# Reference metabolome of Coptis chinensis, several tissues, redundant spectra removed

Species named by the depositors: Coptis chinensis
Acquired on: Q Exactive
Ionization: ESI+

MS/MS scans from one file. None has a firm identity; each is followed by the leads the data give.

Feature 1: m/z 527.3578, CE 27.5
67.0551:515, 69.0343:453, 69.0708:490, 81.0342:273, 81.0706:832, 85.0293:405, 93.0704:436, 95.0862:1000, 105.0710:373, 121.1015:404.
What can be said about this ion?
By mass alone: 121.1015 C9H13+, 95.0862 C7H11+, 93.0704 C7H9+, 81.0706 C6H9+, 81.0342 C5H5O+.

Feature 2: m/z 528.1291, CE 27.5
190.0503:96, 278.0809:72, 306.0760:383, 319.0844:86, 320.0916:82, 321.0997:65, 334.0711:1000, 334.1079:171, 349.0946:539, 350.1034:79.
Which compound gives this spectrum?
Candidate ion formulas, none certain: C29H22NO9+ (98% of fragment height). Assuming C29H22NO9+: fragments: 350.1034 C20H16NO5+, 334.1079 C20H16NO4+, 334.0711 C19H12NO5+, 320.0916 C19H14NO4+, 306.0760 C18H12NO4+, 278.0809 C17H12NO3+, 190.0503 C10H8NO3+.

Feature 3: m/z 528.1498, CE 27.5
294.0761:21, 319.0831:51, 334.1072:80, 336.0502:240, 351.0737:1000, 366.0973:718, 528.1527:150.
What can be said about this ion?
Best ion formula, uncertain: C26H26NO11+. Estimated probability 0.81.
Peak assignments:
  334.1072 C20H16NO4+
  336.0502 C18H10NO6+
  351.0737 C19H13NO6+•
  366.0973 C20H16NO6+
  528.1527 precursor

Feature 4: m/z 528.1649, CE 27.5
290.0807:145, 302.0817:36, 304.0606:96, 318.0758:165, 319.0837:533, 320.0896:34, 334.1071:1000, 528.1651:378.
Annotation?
C30H26NO8+; most likely C30H25NO8 as [M+H]+. No structure assigned. Likely class: Benzophenanthridine alkaloids. Estimated probability 0.90.
Peak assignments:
  290.0807 C18H12NO3+
  304.0606 C18H10NO4+
  318.0758 C19H12NO4+
  319.0837 C19H13NO4+•
  334.1071 C20H16NO4+
  528.1651 precursor
Possible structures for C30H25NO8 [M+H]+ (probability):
  COc1ccc2c(c1OC)C(=O)OC2C1c2c(ccc(O)c2OC)-c2ccc3cc4c(cc3c2N1C)OCO4 (in silico) (0.11)
  other (0.89)

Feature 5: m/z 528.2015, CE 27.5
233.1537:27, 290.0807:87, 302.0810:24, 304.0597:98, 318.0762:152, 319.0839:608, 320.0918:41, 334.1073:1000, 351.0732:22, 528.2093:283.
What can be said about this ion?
C31H30NO7+; most likely C31H29NO7 as [M+H]+. No structure assigned. Likely class: Benzophenanthridine alkaloids. Estimated probability 0.87.
Peak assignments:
  290.0807 C18H12NO3+
  304.0597 C18H10NO4+
  318.0762 C19H12NO4+
  319.0839 C19H13NO4+•
  320.0918 C19H14NO4+
  334.1073 C20H16NO4+

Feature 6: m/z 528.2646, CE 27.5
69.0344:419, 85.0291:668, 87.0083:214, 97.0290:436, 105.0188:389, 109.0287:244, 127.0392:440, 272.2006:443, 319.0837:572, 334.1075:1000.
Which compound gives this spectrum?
Best ion formula, uncertain: C22H42NO13+. Estimated probability 0.83.
Peak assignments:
  69.0344 C4H5O+
  85.0291 C4H5O2+
  87.0083 C3H3O3+
  97.0290 C5H5O2+
  105.0188 C3H5O4+
  109.0287 C6H5O2+
  127.0392 C6H7O3+
  272.2006 C18H26NO+

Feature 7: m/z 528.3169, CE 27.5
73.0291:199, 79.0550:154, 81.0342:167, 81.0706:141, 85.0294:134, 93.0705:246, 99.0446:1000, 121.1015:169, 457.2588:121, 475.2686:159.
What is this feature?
C27H46NO9+; most likely C27H42O9 as [M+NH4]+. No structure assigned. Estimated probability 0.87.
Peak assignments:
  73.0291 C3H5O2+
  79.0550 C6H7+
  81.0342 C5H5O+
  81.0706 C6H9+
  85.0294 C4H5O2+
  93.0705 C7H9+
  99.0446 C5H7O2+
  121.1015 C9H13+
  457.2588 C27H37O6+
  475.2686 C27H39O7+

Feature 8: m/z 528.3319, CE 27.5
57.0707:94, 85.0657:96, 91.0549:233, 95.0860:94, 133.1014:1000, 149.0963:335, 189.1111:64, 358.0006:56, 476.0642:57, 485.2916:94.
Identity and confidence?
Best ion formula, uncertain: C31H46NO6+. Estimated probability 0.58.
Peak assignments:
  57.0707 C4H9+
  85.0657 C5H9O+
  91.0549 C7H7+
  95.0860 C7H11+
  133.1014 C10H13+
  149.0963 C10H13O+
  485.2916 C29H41O6+

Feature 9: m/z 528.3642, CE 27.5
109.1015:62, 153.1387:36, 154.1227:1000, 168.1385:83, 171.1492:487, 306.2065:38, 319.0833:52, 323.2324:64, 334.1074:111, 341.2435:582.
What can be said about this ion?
Candidate ion formulas, none certain: C27H50N3O7+ (85% of fragment height). By mass alone: 171.1492 C9H19N2O+, 168.1385 C10H18NO+, 154.1227 C9H16NO+, 109.1015 C8H13+.

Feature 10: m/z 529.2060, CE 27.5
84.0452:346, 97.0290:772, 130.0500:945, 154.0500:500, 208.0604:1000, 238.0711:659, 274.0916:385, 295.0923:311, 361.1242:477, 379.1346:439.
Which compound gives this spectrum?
Candidate ion formulas, none certain: C27H30N4NaO6+ (95% of fragment height). By mass alone: 154.0500 C7H8NO3+, 130.0500 C5H8NO3+, 97.0290 C5H5O2+.

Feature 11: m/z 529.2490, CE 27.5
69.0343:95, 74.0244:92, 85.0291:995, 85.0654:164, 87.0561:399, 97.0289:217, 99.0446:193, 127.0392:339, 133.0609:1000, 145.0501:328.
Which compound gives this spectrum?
By mass alone: 127.0392 C6H7O3+, 99.0446 C5H7O2+, 97.0289 C5H5O2+, 85.0654 C5H9O+, 85.0291 C4H5O2+.

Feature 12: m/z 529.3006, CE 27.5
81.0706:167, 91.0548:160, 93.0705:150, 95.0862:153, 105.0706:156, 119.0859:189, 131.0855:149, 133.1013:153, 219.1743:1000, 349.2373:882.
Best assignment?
C27H45O10+; most likely C27H44O10 as [M+H]+. No structure assigned. Estimated probability 0.76.
Peak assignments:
  81.0706 C6H9+
  91.0548 C7H7+
  93.0705 C7H9+
  95.0862 C7H11+
  105.0706 C8H9+
  119.0859 C9H11+
  131.0855 C10H11+
  133.1013 C10H13+
  219.1743 C15H23O+
  349.2373 C21H33O4+

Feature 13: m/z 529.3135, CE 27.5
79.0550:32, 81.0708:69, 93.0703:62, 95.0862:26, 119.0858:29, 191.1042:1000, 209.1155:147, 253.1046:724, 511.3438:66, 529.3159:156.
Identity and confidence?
Candidate ion formulas, none certain: C29H46NaO7+ (67% of fragment height). By mass alone: 93.0703 C7H9+.

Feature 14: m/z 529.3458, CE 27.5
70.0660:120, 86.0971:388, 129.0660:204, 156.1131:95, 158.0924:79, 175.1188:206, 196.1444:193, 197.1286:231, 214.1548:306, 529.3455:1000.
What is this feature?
C23H45N8O6+; most likely C23H44N8O6 as [M+H]+. No structure assigned. Likely class: Polypeptides. Estimated probability 0.83.
Peak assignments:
  70.0660 C4H8N+
  86.0971 C5H12N+
  129.0660 C5H9N2O2+
  156.1131 C7H14N3O+
  158.0924 C6H12N3O2+
  175.1188 C6H15N4O2+
  196.1444 C10H18N3O+
  197.1286 C10H17N2O2+
  214.1548 C10H20N3O2+
  529.3455 precursor

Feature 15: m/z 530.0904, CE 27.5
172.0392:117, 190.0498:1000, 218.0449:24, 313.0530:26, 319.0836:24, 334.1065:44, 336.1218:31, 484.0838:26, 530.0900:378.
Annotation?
Candidate ion formulas, none certain: C22H21NNaO13+ (100% of fragment height). Top candidate: [M+Na]+ of C22H21NO13. Assuming C22H21NNaO13+: assigned ions: 190.0498 C10H8NO3+, 172.0392 C10H6NO2+.
